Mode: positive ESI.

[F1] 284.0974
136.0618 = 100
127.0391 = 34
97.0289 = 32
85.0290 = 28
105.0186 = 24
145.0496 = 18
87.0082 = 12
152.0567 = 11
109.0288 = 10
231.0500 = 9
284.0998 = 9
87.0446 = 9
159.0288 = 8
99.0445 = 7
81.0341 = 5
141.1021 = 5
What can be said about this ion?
Ion C9H18NO9+, likely [M+NH4]+ of C9H14O9; structure open. A better scan would help confirm this. Eluted at 0.8 min.
Candidates for C9H14O9 [M+NH4]+, with the chance of each: O=C(O)CC(=O)OCC1OC(O)C(O)C(O)C1O (0.34) | other (0.66)
Peak formulas, by exact mass: 81.0341 = C5H5O+ | 85.0290 = C4H5O2+ | 87.0082 = C3H3O3+ | 87.0446 = C4H7O2+ | 97.0289 = C5H5O2+ | 99.0445 = C5H7O2+ | 105.0186 = C3H5O4+ | 109.0288 = C6H5O2+ | 127.0391 = C6H7O3+ | 145.0496 = C6H9O4+ | 152.0567 = C4H10NO5+ | 159.0288 = C6H7O5+ | 231.0500 = C9H11O7+ (loss of 2 H2O + NH3) | 284.0998 = C9H18NO9+ (precursor)

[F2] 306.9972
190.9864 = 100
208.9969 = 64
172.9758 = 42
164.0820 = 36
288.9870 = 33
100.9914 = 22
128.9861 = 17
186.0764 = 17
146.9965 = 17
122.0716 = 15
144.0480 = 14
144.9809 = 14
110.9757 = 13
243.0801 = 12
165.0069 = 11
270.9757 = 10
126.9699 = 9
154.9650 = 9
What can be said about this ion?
Probably not a sample metabolite as such: calcium adduct ion, CaC8H11O10+. Eluted at 0.8 min.

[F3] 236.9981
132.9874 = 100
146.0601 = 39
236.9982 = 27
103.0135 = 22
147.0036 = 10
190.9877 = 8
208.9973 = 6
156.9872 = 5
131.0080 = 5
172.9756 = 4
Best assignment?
Reads as inorganic or metal-containing ion. A better scan would help confirm this. Eluted at 0.8 min.

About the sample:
Species: Stachytarpheta cayennensis
Acquired on: Q Exactive
Preparation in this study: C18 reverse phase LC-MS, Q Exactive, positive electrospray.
Material: plant
Latitude and longitude as deposited: 21.63 N, 158.05 W
Method: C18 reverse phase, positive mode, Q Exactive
Extract: methanol-water (4:1)
Data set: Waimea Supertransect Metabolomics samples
